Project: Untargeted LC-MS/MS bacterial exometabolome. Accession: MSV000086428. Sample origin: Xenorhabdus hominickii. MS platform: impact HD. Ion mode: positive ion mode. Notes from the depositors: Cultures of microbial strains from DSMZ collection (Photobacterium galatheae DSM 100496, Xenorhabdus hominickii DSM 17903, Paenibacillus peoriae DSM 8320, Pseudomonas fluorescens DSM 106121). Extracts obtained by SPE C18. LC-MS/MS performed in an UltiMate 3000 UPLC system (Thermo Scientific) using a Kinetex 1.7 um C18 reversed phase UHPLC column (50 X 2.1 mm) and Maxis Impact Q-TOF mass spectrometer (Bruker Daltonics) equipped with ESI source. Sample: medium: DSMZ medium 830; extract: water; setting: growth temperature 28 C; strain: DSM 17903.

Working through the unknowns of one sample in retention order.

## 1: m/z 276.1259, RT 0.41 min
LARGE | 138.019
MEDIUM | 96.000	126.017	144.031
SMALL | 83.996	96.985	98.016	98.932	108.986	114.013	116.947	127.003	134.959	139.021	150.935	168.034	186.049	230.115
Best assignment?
Ion formula probably C15H18NO4+. This scan alone may not settle the call. Estimated probability 0.76.
Annotated peaks: 127.003 C5H3O4+ (loss of C10H15N); 138.019 C6H4NO3+ (loss of C9H14O)

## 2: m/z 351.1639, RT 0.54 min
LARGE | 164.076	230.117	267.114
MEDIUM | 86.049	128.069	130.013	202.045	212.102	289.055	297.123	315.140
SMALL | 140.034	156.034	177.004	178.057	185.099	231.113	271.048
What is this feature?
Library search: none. No formula scored well. Losses from the precursor: 2 H2O to 315.140.

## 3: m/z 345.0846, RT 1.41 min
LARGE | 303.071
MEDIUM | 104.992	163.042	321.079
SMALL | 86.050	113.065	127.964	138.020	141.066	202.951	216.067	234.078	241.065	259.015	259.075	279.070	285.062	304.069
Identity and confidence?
Ion formula probably C15H13N4O6+. Estimated probability 0.58.
Chance of each structure for C15H12N4O6 [M+H]+: N-(4-acetamidophenyl)-3,5-dinitrobenzamide, CC(=O)Nc1ccc(NC(=O)c2cc([N+](=O)[O-])cc([N+](=O)[O-])c2)cc1: 44%; not listed: 56%
Annotated peaks: 216.067 C12H10NO3+ (loss of C3H3N3O3); 285.062 C13H9N4O4+ (loss of C2H4O2); 303.071 C13H11N4O5+ (loss of C2H2O)

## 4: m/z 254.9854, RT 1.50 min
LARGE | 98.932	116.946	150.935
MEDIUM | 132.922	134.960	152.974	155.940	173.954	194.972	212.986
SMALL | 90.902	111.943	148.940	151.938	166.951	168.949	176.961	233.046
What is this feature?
Likely inorganic or metal-containing ion. Estimated probability 0.80.

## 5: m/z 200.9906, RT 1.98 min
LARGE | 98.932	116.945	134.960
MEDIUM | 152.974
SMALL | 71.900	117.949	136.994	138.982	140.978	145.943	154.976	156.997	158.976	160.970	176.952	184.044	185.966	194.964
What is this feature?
Likely inorganic or metal-containing ion. Estimated probability 0.80.

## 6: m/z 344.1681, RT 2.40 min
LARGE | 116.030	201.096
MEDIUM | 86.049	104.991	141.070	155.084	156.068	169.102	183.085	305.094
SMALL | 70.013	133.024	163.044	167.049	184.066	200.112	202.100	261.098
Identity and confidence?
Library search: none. No formula scored well.

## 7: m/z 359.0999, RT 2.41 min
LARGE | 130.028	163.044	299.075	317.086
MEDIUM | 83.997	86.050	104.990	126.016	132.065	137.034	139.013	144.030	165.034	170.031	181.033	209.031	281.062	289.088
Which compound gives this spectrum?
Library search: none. No formula scored well. Losses from the precursor: C2H2O to 317.086.

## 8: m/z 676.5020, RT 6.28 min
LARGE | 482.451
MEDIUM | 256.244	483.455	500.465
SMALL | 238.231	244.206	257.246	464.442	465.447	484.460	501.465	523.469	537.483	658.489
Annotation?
Ion formula probably C36H70NO10+. Estimated probability 0.61.
Annotated peaks: 244.206 C17H26N+; 500.465 C30H62NO4+ (loss of C6H8O6); 537.483 C34H65O4+ (loss of C2H5NO6)

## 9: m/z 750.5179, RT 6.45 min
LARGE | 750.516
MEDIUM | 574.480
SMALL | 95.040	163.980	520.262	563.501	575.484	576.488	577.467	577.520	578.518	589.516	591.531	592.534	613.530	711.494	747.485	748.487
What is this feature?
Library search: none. Tentative formulas, best first: C42H72NO10+ (score 0.25, explains 78%). Losses from the precursor: C6H8O6 to 574.480.

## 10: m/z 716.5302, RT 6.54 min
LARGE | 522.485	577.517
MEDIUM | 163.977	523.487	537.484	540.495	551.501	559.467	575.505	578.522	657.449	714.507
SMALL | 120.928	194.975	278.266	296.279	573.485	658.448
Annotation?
Likely formula C39H74NO8P ([M+H]+, ion C39H75NO8P+). This scan alone may not settle the call. Estimated probability 0.86.
Annotated peaks: 522.485 C33H64NO3+ (loss of C6H11O5P); 551.501 C35H67O4+ (loss of C4H8NO4P); 573.485 C37H65O4+ (loss of C2H10NO4P); 575.505 C37H67O4+ (loss of C2H8NO4P); 577.517 C37H69O4+ (loss of C2H6NO4P); 657.449 C36H66O8P+ (loss of C3H9N); 658.448 C35H65NO8P+ (loss of C4H10)

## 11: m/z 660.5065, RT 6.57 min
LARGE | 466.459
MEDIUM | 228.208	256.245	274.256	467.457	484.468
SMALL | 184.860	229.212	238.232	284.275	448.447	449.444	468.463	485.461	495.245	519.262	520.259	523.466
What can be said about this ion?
[M+H]+ of C36H69NO9; a weak lead is CCCCCCCCCCCCCC(=O)NC(COC1OC(C(=O)O)C(O)C(O)C1O)C(O)CCCCCCCCCCCCC or something close to it. Class: Sphingolipids. Estimated probability 0.50.
Chance of each structure for C36H69NO9 [M+H]+: CCCCCCCCCCCCCC(=O)NC(COC1OC(C(=O)O)C(O)C(O)C1O)C(O)CCCCCCCCCCCCC: 34%; CCCCCCCCCCCCCCCC(O)C(COC1OC(C(=O)O)C(O)C(O)C1O)NC(=O)CCCCCCCCCCC (in silico): 3%; not listed: 63%
Annotated peaks: 466.459 C30H60NO2+ (loss of C6H10O7); 467.457 C34H59+ (loss of C2H11NO9); 484.468 C30H62NO3+ (loss of C6H8O6)

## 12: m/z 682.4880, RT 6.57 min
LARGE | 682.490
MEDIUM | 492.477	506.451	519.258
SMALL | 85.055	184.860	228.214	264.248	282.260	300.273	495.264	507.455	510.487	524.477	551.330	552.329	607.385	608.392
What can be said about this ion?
Likely formula C36H69NO9 ([M+Na]+, ion C36H69NNaO9+). Class: Sphingolipids. Another ion of the same compound would help confirm this. Estimated probability 0.75.
Annotated peaks: 506.451 C30H61NNaO3+ (loss of C6H8O6); 510.487 C32H64NO3+ (loss of C4H5NaO6); 524.477 C34H63NNaO+ (loss of C2H6O8); 682.490 C36H69NNaO9+ (precursor)

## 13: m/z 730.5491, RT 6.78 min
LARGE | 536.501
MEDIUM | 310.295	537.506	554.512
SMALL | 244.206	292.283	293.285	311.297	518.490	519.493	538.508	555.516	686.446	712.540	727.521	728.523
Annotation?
Likely formula C40H75NO10 ([M+H]+, ion C40H76NO10+). Estimated probability 0.83.
Chance of each structure for C40H75NO10 [M+H]+: CCCCCCC=CCCCCCCCCCC(O)C(COC1OC(C(=O)O)C(O)C(O)C1O)NC(=O)C(O)CCCCCCCCCCCC: 30%; not listed: 70%
Annotated peaks: 244.206 C17H26N+; 518.490 C34H64NO2+; 519.493 C38H63+; 536.501 C34H66NO3+ (loss of C6H10O7); 554.512 C34H68NO4+ (loss of C6H8O6)

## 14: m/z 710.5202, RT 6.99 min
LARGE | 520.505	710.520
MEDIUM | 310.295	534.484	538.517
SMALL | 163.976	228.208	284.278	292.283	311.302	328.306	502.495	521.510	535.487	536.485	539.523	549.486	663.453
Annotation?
Likely formula C38H73NO9 ([M+Na]+, ion C38H73NNaO9+). Class: Sphingolipids. Another ion of the same compound would help confirm this. Estimated probability 0.87.
Annotated peaks: 534.484 C32H65NNaO3+ (loss of C6H8O6); 536.485 C37H62NO+ (loss of CH11NaO8); 538.517 C34H68NO3+ (loss of C4H5NaO6); 710.520 C38H73NNaO9+ (precursor)

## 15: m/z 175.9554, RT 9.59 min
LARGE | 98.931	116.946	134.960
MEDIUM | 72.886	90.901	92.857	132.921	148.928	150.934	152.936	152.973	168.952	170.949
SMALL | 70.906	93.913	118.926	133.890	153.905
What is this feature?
Likely inorganic or metal-containing ion. Estimated probability 0.80.
